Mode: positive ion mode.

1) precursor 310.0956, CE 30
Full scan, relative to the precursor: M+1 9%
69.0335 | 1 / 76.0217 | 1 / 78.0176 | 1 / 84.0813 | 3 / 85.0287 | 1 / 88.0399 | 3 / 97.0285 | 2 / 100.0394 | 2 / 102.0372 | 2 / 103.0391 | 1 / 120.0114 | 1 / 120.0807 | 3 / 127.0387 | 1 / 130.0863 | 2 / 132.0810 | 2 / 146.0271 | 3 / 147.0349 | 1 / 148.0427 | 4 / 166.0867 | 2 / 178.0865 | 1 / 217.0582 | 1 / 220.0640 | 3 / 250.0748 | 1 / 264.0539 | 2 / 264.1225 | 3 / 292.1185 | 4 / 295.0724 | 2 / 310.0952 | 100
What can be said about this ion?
Neutral losses: C2H6O to 264.0539, C2H4O2 to 250.0748, C6H10O5 to 148.0427. By mass alone: 166.0867 C9H12NO2+, 132.0810 C9H10N+, 130.0863 C6H12NO2+, 127.0387 C6H7O3+, 120.0807 C8H10N+, 103.0391 C4H7O3+, 100.0394 C4H6NO2+, 97.0285 C5H5O2+, 85.0287 C4H5O2+, 84.0813 C5H10N+, 69.0335 C4H5O+. Possible markers: 120.0807 (phenylalanine immonium), 84.0813 (lysine or pipecolate immonium). Formula: undetermined. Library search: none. Retention 8.2 min.

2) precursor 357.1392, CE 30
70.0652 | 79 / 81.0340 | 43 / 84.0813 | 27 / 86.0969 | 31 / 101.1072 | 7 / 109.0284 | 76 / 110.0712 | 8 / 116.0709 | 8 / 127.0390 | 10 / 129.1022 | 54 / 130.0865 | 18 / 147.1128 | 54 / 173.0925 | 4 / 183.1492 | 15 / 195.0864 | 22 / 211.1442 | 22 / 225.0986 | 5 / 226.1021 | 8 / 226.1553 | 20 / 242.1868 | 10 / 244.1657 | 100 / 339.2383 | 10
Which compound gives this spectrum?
By mass alone: 147.1128 C6H15N2O2+, 130.0865 C6H12NO2+, 129.1022 C6H13N2O+, 127.0390 C6H7O3+, 116.0709 C5H10NO2+, 110.0712 C5H8N3+, 109.0284 C6H5O2+, 101.1072 C5H13N2+, 86.0969 C5H12N+, 84.0813 C5H10N+, 81.0340 C5H5O+, 70.0652 C4H8N+. Possible markers: 86.0969 (leucine or isoleucine immonium), 84.0813 (lysine or pipecolate immonium), 70.0652 (proline immonium). Formula: undetermined. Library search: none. The spectrum may be mixed. Retention 8.3 min.

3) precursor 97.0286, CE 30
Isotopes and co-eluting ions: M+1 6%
69.0336 | 35 (C4H5O+ loss of CO) / 97.0286 | 100 (C5H5O2+ (precursor))
Identity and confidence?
Best ion formula, uncertain: C5H5O2+. Retention 8.3 min.
Structure candidates for C5H4O2 [M+H]+, most likely first: Furfural, O=Cc1ccco1 0.14 | none of these 0.86

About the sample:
Mass spectrometer: Thermo Q Exactive HF hybrid Orbitrap
Run type: pooled QC
Sample: material: Feces; chromatography: HILIC; XBridge BEH Amide (100 x 2.1mm,2.5um)
Dataset: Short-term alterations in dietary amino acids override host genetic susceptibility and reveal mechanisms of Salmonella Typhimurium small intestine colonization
